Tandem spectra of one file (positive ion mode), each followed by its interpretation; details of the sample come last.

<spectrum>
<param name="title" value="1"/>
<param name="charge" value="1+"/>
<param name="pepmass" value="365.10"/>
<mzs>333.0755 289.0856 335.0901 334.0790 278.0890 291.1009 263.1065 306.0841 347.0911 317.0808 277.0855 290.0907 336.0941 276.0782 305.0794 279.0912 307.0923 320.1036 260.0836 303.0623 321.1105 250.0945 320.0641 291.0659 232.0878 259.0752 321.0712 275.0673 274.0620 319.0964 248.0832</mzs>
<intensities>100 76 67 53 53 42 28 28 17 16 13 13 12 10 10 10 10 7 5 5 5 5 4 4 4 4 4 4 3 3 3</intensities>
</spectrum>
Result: No formula scored well. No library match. RT = 279 s

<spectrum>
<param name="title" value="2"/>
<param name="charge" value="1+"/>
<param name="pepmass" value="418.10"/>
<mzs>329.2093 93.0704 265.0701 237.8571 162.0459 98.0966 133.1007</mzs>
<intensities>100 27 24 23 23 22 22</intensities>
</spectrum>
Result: By mass alone: 98.0966 C6H12N+, 93.0704 C7H9+. No formula scored well. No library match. RT = 280 s

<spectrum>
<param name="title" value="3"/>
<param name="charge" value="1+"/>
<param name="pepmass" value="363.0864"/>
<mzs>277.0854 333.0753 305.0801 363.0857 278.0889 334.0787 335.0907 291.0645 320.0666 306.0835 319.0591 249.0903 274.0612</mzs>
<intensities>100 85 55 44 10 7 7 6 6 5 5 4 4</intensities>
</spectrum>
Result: No formula scored well. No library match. RT = 280 s

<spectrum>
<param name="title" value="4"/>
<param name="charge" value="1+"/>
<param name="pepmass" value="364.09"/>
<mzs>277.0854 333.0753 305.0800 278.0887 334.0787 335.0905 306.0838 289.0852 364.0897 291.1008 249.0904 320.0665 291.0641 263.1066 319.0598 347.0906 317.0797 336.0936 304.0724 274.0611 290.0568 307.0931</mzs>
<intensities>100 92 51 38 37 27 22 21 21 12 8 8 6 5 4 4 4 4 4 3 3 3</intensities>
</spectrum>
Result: The ion is C21H15O6+. What was isolated is the M+1 isotope of that ion. Estimated probability 0.91. RT = 280 s

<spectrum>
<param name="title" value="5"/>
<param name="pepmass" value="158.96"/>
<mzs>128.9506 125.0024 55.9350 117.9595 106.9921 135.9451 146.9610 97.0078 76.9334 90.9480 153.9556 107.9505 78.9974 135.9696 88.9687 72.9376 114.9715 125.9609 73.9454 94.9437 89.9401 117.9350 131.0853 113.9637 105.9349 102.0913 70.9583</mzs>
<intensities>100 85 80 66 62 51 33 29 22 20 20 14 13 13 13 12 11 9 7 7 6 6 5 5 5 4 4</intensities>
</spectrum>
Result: Reads as inorganic or metal-containing ion. Estimated probability 0.80. RT = 280 s

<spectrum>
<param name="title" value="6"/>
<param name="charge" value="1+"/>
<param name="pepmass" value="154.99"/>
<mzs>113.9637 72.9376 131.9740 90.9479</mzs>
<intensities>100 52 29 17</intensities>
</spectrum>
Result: Reads as inorganic or metal-containing ion. Estimated probability 0.80. RT = 281 s

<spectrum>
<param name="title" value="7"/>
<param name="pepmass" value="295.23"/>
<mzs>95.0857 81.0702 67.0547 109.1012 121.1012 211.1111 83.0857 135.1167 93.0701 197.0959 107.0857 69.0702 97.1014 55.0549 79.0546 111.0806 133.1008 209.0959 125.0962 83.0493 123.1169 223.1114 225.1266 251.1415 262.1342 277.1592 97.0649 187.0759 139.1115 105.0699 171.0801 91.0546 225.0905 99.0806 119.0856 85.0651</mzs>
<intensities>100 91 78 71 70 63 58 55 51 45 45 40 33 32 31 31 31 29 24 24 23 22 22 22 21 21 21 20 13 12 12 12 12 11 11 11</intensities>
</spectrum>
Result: By mass alone: 95.0857 C7H11+, 93.0701 C7H9+, 91.0546 C7H7+, 85.0651 C5H9O+, 83.0857 C6H11+, 83.0493 C5H7O+, 81.0702 C6H9+, 79.0546 C6H7+, 69.0702 C5H9+, 67.0547 C5H7+, 55.0549 C4H7+. No formula scored well. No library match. RT = 281 s

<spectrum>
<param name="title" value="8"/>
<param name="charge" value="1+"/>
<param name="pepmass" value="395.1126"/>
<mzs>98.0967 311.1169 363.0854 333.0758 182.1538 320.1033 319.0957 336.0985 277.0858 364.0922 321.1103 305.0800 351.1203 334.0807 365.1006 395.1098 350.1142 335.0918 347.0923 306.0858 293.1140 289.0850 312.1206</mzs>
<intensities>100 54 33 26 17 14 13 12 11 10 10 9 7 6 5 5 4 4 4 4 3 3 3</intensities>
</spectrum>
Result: By mass alone: 98.0967 C6H12N+. No formula scored well. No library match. RT = 282 s

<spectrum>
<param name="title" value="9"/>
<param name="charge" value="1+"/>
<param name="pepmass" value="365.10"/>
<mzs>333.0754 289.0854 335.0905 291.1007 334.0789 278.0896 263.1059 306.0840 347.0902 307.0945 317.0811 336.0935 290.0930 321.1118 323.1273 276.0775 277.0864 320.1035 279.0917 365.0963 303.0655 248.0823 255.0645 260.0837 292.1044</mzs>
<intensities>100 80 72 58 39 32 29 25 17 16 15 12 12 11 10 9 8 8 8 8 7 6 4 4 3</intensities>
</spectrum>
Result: No formula scored well. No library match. RT = 283 s

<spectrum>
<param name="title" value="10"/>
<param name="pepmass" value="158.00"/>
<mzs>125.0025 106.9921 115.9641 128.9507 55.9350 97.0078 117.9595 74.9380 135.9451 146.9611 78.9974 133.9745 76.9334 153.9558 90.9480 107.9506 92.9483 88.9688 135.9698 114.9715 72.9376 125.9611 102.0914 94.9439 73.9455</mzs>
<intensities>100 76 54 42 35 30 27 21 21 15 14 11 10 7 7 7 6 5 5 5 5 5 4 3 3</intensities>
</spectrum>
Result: Reads as inorganic or metal-containing ion. Estimated probability 0.80. RT = 283 s

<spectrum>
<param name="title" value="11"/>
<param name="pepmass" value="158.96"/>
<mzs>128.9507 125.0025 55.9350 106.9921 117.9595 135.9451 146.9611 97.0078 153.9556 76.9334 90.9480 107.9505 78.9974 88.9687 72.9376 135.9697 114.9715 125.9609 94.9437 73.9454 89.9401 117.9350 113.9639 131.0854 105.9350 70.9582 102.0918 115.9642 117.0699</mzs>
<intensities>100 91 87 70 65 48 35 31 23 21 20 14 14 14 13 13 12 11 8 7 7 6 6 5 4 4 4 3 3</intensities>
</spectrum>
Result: Reads as inorganic or metal-containing ion. Estimated probability 0.80. RT = 284 s

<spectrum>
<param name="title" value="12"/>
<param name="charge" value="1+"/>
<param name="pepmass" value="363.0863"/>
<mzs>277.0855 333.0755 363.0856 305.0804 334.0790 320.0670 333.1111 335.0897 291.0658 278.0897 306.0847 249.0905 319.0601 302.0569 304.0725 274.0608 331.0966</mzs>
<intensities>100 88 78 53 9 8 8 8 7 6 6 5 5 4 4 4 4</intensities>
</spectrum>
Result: No formula scored well. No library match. RT = 284 s

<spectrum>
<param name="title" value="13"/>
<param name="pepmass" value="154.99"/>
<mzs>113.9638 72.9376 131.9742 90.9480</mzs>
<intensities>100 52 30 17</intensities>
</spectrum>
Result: Reads as inorganic or metal-containing ion. Estimated probability 0.80. RT = 285 s

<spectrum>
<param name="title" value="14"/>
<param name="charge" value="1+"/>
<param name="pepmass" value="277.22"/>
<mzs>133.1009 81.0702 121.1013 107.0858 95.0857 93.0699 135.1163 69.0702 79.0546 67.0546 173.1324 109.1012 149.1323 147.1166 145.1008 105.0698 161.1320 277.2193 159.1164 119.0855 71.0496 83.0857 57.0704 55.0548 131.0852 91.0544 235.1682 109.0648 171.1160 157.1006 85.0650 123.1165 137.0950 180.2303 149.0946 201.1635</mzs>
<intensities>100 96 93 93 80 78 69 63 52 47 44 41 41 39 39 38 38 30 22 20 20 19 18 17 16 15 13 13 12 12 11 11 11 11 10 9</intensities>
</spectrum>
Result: By mass alone: 71.0496 C4H7O+, 69.0702 C5H9+, 67.0546 C5H7+, 57.0704 C4H9+, 55.0548 C4H7+. No formula scored well. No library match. RT = 285 s

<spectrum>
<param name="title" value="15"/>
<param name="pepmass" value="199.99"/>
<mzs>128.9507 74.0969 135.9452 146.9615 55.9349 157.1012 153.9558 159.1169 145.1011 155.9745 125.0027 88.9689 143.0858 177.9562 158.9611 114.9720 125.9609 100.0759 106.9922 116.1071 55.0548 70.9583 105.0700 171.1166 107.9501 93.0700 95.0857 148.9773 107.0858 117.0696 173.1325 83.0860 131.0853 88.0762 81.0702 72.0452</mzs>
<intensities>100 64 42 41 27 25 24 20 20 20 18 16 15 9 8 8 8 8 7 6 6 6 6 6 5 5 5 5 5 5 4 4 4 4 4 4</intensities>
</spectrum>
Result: Probably not a sample metabolite as such: iron adduct ion, FeC4H13O3Cl+. Estimated probability 0.94. RT = 286 s

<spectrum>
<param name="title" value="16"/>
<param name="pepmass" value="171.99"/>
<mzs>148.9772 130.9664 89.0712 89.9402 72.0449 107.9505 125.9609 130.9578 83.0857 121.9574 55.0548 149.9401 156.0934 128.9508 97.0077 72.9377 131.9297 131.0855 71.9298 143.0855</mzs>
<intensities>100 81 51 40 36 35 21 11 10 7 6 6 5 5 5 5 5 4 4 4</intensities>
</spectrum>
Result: Reads as inorganic or metal-containing ion. Estimated probability 0.80. RT = 286 s

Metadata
Source: Euphorbiaceae
MS platform: Q-Exactive Plus
Preparation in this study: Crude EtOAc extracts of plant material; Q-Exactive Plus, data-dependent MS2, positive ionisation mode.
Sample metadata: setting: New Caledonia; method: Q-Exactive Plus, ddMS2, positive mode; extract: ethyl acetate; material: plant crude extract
Project: New Caledonian Euphorbiaceae part1
Accession: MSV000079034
